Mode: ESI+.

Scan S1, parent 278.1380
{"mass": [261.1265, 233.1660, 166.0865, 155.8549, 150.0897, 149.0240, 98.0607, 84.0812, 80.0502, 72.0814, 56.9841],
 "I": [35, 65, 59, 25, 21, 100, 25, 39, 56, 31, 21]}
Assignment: By mass alone: 98.0607 C5H8NO+, 84.0812 C5H10N+, 80.0502 C5H6N+, 72.0814 C4H10N+. Eluted at 1.2 min.

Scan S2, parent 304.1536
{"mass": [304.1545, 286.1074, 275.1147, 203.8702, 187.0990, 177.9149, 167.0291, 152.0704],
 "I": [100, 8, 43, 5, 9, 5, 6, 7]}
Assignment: Formula candidates: C17H22NO4+, score 0.60. Top candidate: [M+H]+ of C17H21NO4. Eluted at 1.6 min.

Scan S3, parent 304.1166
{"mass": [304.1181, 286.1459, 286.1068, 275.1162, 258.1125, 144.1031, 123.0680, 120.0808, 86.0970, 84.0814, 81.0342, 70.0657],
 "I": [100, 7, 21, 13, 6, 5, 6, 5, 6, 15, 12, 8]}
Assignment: Neutral losses: H2O to 286.1068, CH2O2 to 258.1125. Formula candidates: C16H18NO5+, score 0.89. Top candidate: [M+H]+ of C16H17NO5. If C16H18NO5+: fragments: 286.1068 C16H16NO4+, 258.1125 C15H16NO3+, 120.0808 C8H10N+, 86.0970 C5H12N+, 84.0814 C5H10N+, 81.0342 C5H5O+, 70.0657 C4H8N+. Eluted at 2.0 min.

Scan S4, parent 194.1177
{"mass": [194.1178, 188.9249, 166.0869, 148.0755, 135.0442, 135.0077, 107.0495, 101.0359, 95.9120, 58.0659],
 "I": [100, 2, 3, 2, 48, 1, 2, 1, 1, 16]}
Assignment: Tentatively (4-carboxyphenyl)methyl-trimethylazanium, C[N+](C)(C)Cc1ccc(C(=O)O)cc1 (C11H16NO2, [M]+). (p = 0.57). Eluted at 1.9 min.
Possible structures for C11H16NO2 [M]+ (probability): (4-carboxyphenyl)methyl-trimethylazanium, C[N+](C)(C)Cc1ccc(C(=O)O)cc1 57%; (3-carboxyphenyl)methyl-trimethylazanium, C[N+](C)(C)Cc1cccc(C(=O)O)c1 6%; none of these 37%
Fragment ions: 58.0659 = C3H8N+; 107.0495 = C7H7O+ (loss of C4H9NO); 135.0442 = C8H7O2+ (loss of C3H9N); 166.0869 = C9H12NO2+ (loss of C2H4); 194.1178 = precursor

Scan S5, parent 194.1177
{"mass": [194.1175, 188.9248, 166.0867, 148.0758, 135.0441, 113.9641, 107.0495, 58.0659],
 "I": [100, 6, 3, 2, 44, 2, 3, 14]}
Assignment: Tentatively (4-carboxyphenyl)methyl-trimethylazanium, C[N+](C)(C)Cc1ccc(C(=O)O)cc1 (C11H16NO2, [M]+). (p = 0.57). Eluted at 1.4 min.
Possible structures for C11H16NO2 [M]+ (probability): (4-carboxyphenyl)methyl-trimethylazanium, C[N+](C)(C)Cc1ccc(C(=O)O)cc1 57%; (3-carboxyphenyl)methyl-trimethylazanium, C[N+](C)(C)Cc1cccc(C(=O)O)c1 6%; none of these 37%
Fragment ions: 58.0659 = C3H8N+; 107.0495 = C7H7O+ (loss of C4H9NO); 135.0441 = C8H7O2+ (loss of C3H9N); 148.0758 = C9H10NO+ (loss of C2H6O); 166.0867 = C9H12NO2+ (loss of C2H4); 194.1175 = precursor

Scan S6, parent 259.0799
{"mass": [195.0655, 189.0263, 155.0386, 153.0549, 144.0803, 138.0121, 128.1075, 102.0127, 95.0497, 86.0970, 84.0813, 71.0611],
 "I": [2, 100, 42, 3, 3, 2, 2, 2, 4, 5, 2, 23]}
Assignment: Likely N=C(N)CCSCc1csc(N=C(N)N)n1 (C8H14N6S2, [M+H]+). Likely class: Azoles. (p = 0.72). Eluted at 1.1 min.
Possible structures for C8H14N6S2 [M+H]+ (probability): N=C(N)CCSCc1csc(N=C(N)N)n1 72%; none of these 28%
Fragment ions: 71.0611 = C3H7N2+; 86.0970 = C5H12N+; 155.0386 = C5H7N4S+ (piece *Cc1csc(N=C(N)N)n1); 189.0263 = C5H9N4S2+ (piece *SCc1csc(N=C(N)N)n1)

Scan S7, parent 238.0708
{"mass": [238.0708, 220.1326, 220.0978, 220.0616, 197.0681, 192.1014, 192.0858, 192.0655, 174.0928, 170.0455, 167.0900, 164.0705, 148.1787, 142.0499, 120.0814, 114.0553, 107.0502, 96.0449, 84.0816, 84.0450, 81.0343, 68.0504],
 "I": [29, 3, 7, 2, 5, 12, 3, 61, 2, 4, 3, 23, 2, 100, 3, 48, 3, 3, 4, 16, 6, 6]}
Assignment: Tentatively O=C(CN1C(=O)CCC1C(=O)O)c1ccco1 (C11H11NO5, [M+H]+). Likely class: Carboxylic acids and derivatives. (p = 0.66). Eluted at 0.8 min.
Possible structures for C11H11NO5 [M+H]+ (probability): O=C(CN1C(=O)CCC1C(=O)O)c1ccco1 66%; none of these 34%
Fragment ions: 68.0504 = C4H6N+; 81.0343 = C5H5O+; 84.0450 = C4H6NO+; 114.0553 = C5H8NO2+; 142.0499 = C6H8NO3+ (loss of C5H4O2); 164.0705 = C9H10NO2+ (loss of C2H2O3); 192.0655 = C10H10NO3+ (loss of CH2O2); 238.0708 = precursor

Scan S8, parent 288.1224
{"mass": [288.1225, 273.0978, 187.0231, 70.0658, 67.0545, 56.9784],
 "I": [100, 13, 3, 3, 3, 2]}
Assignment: By mass alone: 70.0658 C4H8N+, 67.0545 C5H7+. Eluted at 1.2 min.

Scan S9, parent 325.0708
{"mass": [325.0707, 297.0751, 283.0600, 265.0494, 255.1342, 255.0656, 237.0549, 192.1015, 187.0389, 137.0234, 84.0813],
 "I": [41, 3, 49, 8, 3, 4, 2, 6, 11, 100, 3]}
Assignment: Tentative composition C18H13O6+. Another ion of the same compound would help confirm this. (p = 0.53). Eluted at 2.0 min.
Fragment ions: 137.0234 = C7H5O3+; 187.0389 = C11H7O3+; 265.0494 = C16H9O4+ (loss of C2H4O2); 283.0600 = C16H11O5+ (loss of C2H2O); 325.0707 = precursor

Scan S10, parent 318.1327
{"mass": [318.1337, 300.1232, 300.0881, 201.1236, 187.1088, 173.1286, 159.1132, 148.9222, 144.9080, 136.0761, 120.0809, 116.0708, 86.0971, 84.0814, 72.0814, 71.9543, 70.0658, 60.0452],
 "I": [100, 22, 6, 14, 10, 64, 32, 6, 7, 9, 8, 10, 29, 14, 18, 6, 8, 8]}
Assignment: Neutral losses: H2O to 300.1232. By mass alone: 173.1286 C8H17N2O2+, 159.1132 C7H15N2O2+, 136.0761 C8H10NO+, 120.0809 C8H10N+, 116.0708 C5H10NO2+, 86.0971 C5H12N+, 84.0814 C5H10N+, 72.0814 C4H10N+, 70.0658 C4H8N+. Formula candidates: C12H21ClN5O3+, score 0.13. Eluted at 2.0 min.

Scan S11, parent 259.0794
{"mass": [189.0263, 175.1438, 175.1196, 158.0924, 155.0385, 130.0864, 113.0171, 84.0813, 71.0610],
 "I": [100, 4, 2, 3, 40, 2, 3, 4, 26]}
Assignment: Likely N=C(N)CCSCc1csc(N=C(N)N)n1 (C8H14N6S2, [M+H]+). Likely class: Azoles. (p = 0.72). Eluted at 0.8 min.
Possible structures for C8H14N6S2 [M+H]+ (probability): N=C(N)CCSCc1csc(N=C(N)N)n1 72%; none of these 28%
Fragment ions: 71.0610 = C3H7N2+; 84.0813 = C5H10N+; 155.0385 = C5H7N4S+ (piece *Cc1csc(N=C(N)N)n1); 189.0263 = C5H9N4S2+ (piece *SCc1csc(N=C(N)N)n1)

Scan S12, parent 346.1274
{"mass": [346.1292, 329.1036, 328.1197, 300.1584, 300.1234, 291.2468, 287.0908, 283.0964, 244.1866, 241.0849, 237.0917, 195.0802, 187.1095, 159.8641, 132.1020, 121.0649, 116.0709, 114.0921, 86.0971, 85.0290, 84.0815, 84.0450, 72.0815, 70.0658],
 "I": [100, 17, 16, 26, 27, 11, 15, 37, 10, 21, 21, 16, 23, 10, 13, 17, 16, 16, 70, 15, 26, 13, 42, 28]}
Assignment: Neutral losses: CH2O2 to 300.1234. By mass alone: 132.1020 C6H14NO2+, 121.0649 C8H9O+, 116.0709 C5H10NO2+, 114.0921 C6H12NO+, 86.0971 C5H12N+, 85.0290 C4H5O2+, 84.0815 C5H10N+, 84.0450 C4H6NO+, 70.0658 C4H8N+. Eluted at 2.1 min.

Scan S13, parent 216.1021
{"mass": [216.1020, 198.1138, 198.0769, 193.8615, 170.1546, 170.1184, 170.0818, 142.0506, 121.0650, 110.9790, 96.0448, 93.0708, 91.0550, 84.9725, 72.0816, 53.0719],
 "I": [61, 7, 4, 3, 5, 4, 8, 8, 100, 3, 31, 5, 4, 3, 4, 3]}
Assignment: Tentative composition C13H14NO2+. This scan alone may not settle the call. (p = 0.80). Eluted at 0.9 min.
Fragment ions: 91.0550 = C7H7+; 93.0708 = C7H9+; 96.0448 = C5H6NO+; 121.0650 = C8H9O+ (loss of C5H5NO); 216.1020 = precursor

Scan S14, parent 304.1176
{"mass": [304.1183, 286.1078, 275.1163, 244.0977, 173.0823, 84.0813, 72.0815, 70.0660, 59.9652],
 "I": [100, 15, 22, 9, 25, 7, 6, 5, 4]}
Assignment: Neutral losses: H2O to 286.1078, C2H4O2 to 244.0977. By mass alone: 173.0823 C9H9N4+, 84.0813 C5H10N+, 72.0815 C4H10N+. Eluted at 1.1 min.

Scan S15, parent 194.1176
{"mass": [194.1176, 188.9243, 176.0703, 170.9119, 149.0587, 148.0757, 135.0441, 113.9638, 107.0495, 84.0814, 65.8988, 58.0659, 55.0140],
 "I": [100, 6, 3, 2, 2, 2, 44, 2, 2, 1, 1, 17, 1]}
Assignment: Tentatively (4-carboxyphenyl)methyl-trimethylazanium, C[N+](C)(C)Cc1ccc(C(=O)O)cc1 (C11H16NO2, [M]+). (p = 0.56). Eluted at 1.2 min.
Possible structures for C11H16NO2 [M]+ (probability): (4-carboxyphenyl)methyl-trimethylazanium, C[N+](C)(C)Cc1ccc(C(=O)O)cc1 56%; (3-carboxyphenyl)methyl-trimethylazanium, C[N+](C)(C)Cc1cccc(C(=O)O)c1 6%; none of these 38%
Fragment ions: 58.0659 = C3H8N+; 107.0495 = C7H7O+ (loss of C4H9NO); 135.0441 = C8H7O2+ (loss of C3H9N); 148.0757 = C9H10NO+ (loss of C2H6O); 194.1176 = precursor

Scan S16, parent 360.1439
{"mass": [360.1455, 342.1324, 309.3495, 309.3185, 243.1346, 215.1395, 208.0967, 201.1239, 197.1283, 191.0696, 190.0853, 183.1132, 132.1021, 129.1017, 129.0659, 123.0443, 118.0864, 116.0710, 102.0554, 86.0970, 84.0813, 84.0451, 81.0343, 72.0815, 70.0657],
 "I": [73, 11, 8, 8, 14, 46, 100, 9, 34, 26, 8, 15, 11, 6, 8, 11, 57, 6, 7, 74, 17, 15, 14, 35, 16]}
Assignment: Tentative composition C19H22NO6+. This spectrum alone may not be enough to confirm it. (p = 0.62). Eluted at 2.1 min.
Fragment ions: 81.0343 = C5H5O+; 123.0443 = C7H7O2+; 191.0696 = C11H11O3+; 208.0967 = C11H14NO3+; 360.1455 = precursor

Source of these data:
Organism or sample type: Homo sapiens
Mass spectrometer: Q Exactive
Study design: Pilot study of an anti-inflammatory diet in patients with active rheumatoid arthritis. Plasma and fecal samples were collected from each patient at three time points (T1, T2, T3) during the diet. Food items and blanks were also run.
Treatment: anti-inflammatory diet
Extract: methanol-water (1:1)
Clinical group: rheumatoid arthritis
Time: visit T1
Method: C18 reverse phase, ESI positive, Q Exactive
Material: feces
Project: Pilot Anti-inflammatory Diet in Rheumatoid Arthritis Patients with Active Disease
Keywords: rheumatoid arthritis, diet
